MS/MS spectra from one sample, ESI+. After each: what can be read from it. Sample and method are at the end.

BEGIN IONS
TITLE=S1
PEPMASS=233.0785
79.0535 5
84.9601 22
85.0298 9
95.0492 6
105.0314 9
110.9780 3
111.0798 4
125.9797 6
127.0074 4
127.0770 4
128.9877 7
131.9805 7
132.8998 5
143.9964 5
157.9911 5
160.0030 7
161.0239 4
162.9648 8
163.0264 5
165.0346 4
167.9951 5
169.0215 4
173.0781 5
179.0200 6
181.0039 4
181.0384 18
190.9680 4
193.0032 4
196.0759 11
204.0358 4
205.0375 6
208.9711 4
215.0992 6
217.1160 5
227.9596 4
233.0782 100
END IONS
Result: Composition C11H14NaO4+; not identified further. Another ion of the same compound would help confirm this. RT 2.3 min.

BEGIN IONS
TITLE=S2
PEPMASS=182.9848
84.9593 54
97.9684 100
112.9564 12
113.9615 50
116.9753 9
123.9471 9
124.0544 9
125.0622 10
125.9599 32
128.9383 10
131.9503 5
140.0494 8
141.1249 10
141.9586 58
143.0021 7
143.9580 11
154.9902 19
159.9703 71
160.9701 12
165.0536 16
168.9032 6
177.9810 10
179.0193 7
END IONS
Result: Reads as inorganic or metal-containing ion. RT 2.3 min.

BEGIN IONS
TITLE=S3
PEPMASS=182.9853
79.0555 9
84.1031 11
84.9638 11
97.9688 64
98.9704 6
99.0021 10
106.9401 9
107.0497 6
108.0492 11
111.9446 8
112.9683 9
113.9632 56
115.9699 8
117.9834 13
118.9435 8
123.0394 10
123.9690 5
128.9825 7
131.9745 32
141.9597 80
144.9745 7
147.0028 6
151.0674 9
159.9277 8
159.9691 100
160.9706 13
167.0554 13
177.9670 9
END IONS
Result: Reads as inorganic or metal-containing ion. RT 2.3 min.

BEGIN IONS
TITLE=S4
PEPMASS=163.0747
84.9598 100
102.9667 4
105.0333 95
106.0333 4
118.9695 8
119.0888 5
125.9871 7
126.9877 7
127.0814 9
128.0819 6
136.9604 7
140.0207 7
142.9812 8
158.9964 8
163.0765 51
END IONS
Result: Composition C10H11O2+; not identified further. RT 2.3 min.

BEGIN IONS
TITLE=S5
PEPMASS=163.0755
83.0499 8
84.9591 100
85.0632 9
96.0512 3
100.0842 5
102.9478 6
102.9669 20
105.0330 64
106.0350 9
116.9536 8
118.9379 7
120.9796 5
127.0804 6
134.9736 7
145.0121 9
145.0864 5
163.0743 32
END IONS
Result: Composition C10H11O2+; not identified further. Some main peaks are unassigned, so the spectrum may be mixed. RT 2.3 min.

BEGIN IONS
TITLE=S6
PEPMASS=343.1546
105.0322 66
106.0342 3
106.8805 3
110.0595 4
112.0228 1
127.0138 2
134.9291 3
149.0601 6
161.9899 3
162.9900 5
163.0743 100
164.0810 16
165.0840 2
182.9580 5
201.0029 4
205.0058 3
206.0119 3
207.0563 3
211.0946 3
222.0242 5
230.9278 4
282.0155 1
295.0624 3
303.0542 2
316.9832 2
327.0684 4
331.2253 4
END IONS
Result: Tentatively Di(propylene glycol) dibenzoate, CC(COCC(C)OC(=O)c1ccccc1)OC(=O)c1ccccc1 or a related isomer (C20H22O5, [M+H]+). A better scan would help confirm this. RT 2.4 min.
Fragment ions: 149.0601 C9H9O2+ | 163.0743 C10H11O2+
Structure candidates for C20H22O5 [M+H]+, most likely first: Di(propylene glycol) dibenzoate, CC(COCC(C)OC(=O)c1ccccc1)OC(=O)c1ccccc1 (0.36) | 2-(2-benzoyloxypropoxy)propyl benzoate, CC(COC(=O)c1ccccc1)OCC(C)OC(=O)c1ccccc1 (0.09) | 3-(2-benzoyloxypropoxy)propyl benzoate, CC(COCCCOC(=O)c1ccccc1)OC(=O)c1ccccc1 (0.09) | 3-(3-benzoyloxypropoxy)propyl benzoate, O=C(OCCCOCCCOC(=O)c1ccccc1)c1ccccc1 (0.08) | not listed (0.38)

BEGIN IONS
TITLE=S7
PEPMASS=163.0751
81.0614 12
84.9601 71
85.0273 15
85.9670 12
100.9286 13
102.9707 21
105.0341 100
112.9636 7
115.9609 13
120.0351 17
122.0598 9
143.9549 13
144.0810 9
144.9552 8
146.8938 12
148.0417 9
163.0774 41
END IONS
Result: C10H11O2+; most likely C10H10O2 as [M+H]+. No structure assigned. Some main peaks are unassigned, so the spectrum may be mixed. RT 2.4 min.

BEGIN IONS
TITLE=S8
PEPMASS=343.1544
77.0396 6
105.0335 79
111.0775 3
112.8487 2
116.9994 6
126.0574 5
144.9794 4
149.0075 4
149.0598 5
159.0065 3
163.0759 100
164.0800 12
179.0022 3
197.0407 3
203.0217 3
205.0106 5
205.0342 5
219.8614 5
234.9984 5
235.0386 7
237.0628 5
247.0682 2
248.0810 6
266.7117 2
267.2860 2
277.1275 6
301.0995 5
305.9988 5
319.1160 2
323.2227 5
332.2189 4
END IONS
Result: Tentatively Di(propylene glycol) dibenzoate, CC(COCC(C)OC(=O)c1ccccc1)OC(=O)c1ccccc1 or a related isomer (C20H22O5, [M+H]+). A better scan would help confirm this. RT 2.4 min.
Fragment ions: 105.0335 C7H5O+ | 149.0598 C9H9O2+ | 163.0759 C10H11O2+
Structure candidates for C20H22O5 [M+H]+, most likely first: Di(propylene glycol) dibenzoate, CC(COCC(C)OC(=O)c1ccccc1)OC(=O)c1ccccc1 (0.37) | 2-(2-benzoyloxypropoxy)propyl benzoate, CC(COC(=O)c1ccccc1)OCC(C)OC(=O)c1ccccc1 (0.23) | 3-(3-benzoyloxypropoxy)propyl benzoate, O=C(OCCCOCCCOC(=O)c1ccccc1)c1ccccc1 (0.10) | not listed (0.30)

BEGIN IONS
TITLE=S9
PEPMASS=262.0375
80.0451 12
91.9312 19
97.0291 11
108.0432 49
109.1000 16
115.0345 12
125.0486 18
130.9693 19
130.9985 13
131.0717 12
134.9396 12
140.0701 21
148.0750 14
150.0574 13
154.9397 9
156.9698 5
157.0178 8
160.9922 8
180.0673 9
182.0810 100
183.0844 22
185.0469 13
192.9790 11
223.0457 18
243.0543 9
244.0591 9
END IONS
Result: C9H12NO6S+; most likely C9H11NO6S as [M+H]+. No structure assigned. RT 2.4 min.

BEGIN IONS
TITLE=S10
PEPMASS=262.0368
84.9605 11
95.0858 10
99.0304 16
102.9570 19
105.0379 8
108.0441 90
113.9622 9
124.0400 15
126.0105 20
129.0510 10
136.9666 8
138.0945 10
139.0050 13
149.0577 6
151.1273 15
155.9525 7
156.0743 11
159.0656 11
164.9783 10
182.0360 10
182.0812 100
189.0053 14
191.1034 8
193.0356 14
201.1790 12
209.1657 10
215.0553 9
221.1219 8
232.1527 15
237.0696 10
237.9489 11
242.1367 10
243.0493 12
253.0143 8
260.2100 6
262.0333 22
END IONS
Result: C9H12NO6S+; most likely C9H11NO6S as [M+H]+. No structure assigned. A better scan would help confirm this. RT 2.4 min.
Fragment ions: 95.0858 C7H11+ | 108.0441 C6H6NO+ | 124.0400 C6H6NO2+ | 139.0050 C3H7O4S+ | 159.0656 C7H11O4+ | 182.0812 C9H12NO3+ (loss of SO3) | 193.0356 C9H7NO4+• | 215.0553 C9H11O6+ (loss of HNS)
Structure candidates for C9H11NO6S [M+H]+, most likely first: 2-methoxyacetaminophen sulfate, COc1cc(OS(=O)(=O)O)ccc1NC(C)=O (0.31) | (4-acetamido-2-methoxyphenyl) hydrogen sulfate, COc1cc(NC(C)=O)ccc1OS(=O)(=O)O (0.12) | not listed (0.57)

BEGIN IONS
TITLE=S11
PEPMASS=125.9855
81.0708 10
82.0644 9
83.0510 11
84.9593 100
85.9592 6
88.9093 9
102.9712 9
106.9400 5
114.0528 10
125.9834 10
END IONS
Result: Reads as inorganic or metal-containing ion. A better scan would help confirm this. RT 2.4 min.

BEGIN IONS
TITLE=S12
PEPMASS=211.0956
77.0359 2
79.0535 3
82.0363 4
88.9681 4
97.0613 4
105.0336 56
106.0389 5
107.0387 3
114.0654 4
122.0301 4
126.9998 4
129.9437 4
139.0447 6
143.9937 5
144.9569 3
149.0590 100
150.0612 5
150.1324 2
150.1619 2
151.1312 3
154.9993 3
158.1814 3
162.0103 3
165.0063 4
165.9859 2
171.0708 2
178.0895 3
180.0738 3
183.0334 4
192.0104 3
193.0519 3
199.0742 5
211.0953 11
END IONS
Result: Tentatively 2-(2-Hydroxyethoxy)ethyl benzoate, O=C(OCCOCCO)c1ccccc1 (C11H14O4, [M+H]+). A better scan would help confirm this. RT 2.5 min.
Fragment ions: 105.0336 C7H5O+ | 149.0590 C9H9O2+ (loss of C2H6O2) | 211.0953 precursor
Structure candidates for C11H14O4 [M+H]+, most likely first: 2-(2-Hydroxyethoxy)ethyl benzoate, O=C(OCCOCCO)c1ccccc1 (0.59) | not listed (0.41)

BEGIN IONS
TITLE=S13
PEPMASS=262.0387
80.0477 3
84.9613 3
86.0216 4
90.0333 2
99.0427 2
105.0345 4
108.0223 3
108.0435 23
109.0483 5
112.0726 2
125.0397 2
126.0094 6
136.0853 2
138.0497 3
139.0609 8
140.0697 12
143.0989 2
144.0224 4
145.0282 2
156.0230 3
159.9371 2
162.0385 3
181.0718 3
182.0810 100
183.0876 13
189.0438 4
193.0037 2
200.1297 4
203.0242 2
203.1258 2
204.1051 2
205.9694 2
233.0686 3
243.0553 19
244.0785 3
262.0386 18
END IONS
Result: Best ion formula, uncertain: C9H12NO6S+. RT 2.5 min.
Fragment ions: 108.0435 C6H6NO+ | 140.0697 C7H10NO2+ | 182.0810 C9H12NO3+ (loss of SO3) | 262.0386 precursor
Structure candidates for C9H11NO6S [M+H]+, most likely first: 2-methoxyacetaminophen sulfate, COc1cc(OS(=O)(=O)O)ccc1NC(C)=O (0.14) | (4-acetamido-2-methoxyphenyl) hydrogen sulfate, COc1cc(NC(C)=O)ccc1OS(=O)(=O)O (0.09) | not listed (0.77)

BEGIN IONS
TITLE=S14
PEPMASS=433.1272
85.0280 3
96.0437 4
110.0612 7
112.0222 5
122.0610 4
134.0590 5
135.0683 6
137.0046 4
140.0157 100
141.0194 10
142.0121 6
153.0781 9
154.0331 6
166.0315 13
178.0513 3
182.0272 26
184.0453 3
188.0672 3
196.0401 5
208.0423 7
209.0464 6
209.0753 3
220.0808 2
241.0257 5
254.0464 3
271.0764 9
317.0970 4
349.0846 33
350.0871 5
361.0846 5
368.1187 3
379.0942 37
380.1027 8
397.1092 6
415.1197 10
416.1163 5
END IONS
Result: C17H25N2O9S+; most likely C17H24N2O9S as [M+H]+. No structure assigned. RT 2.5 min.
Fragment ions: 96.0437 C5H6NO+ | 112.0222 C5H6NS+ | 134.0590 C8H8NO+ | 140.0157 C6H6NOS+ | 166.0315 C8H8NOS+ | 182.0272 C8H8NO2S+ | 208.0423 C10H10NO2S+ | 271.0764 C7H15N2O9+ | 349.0846 C16H17N2O5S+ (loss of CH8O4) | 361.0846 C17H17N2O5S+ (loss of H8O4) | 379.0942 C17H19N2O6S+ (loss of 3 H2O)
Structure candidates for C17H24N2O9S [M+H]+, most likely first: CC(=O)Nc1ccc(O)c(SCC(NCC(=O)C(O)C(O)C(O)CO)C(=O)O)c1 (in silico) (0.11) | not listed (0.89)

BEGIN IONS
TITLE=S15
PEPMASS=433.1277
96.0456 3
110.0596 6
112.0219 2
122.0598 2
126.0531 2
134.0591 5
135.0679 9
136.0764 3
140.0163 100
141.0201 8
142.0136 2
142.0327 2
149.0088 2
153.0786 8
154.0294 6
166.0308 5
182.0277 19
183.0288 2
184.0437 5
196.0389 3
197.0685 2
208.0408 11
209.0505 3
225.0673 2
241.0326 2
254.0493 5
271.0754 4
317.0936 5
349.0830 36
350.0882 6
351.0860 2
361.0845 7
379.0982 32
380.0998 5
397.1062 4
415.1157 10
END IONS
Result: C17H25N2O9S+; most likely C17H24N2O9S as [M+H]+. No structure assigned. RT 2.5 min.
Fragment ions: 110.0596 C6H8NO+ | 134.0591 C8H8NO+ | 140.0163 C6H6NOS+ | 166.0308 C8H8NOS+ | 254.0493 C7H12NO9+ | 349.0830 C13H19NO8S+• | 361.0845 C17H17N2O5S+ (loss of H8O4) | 415.1157 C17H23N2O8S+ (loss of H2O)
Structure candidates for C17H24N2O9S [M+H]+, most likely first: CC(=O)Nc1ccc(O)c(SCC(NCC(=O)C(O)C(O)C(O)CO)C(=O)O)c1 (in silico) (0.11) | not listed (0.89)

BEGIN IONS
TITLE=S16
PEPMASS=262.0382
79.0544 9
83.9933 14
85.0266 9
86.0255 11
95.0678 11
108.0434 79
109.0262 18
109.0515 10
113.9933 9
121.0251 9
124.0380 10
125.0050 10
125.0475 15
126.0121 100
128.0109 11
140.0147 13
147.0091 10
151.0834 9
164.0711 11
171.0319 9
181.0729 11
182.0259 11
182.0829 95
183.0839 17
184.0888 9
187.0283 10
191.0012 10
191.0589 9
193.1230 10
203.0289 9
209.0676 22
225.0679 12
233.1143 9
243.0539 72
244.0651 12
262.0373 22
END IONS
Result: Composition C9H12NO6S+; not identified further. A better scan would help confirm this. RT 2.5 min.

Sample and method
Source: Homo sapiens
Mass spectrometer: maXis
Preparation in this study: Stool extracted with ethanol/methanol, diluted 2x, injected in 50% MeOH. Bruker maXis Impact, C18 reversed-phase UHPLC, positive-mode LC-MS/MS.
Treatment: antibiotic use within <6 months
Material: stool
Extract: 90% EtOH
Clinical group: vaginal birth
Study: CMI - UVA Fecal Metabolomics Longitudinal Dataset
Keywords: CMI, GNPS, Fecal, Metabolomics
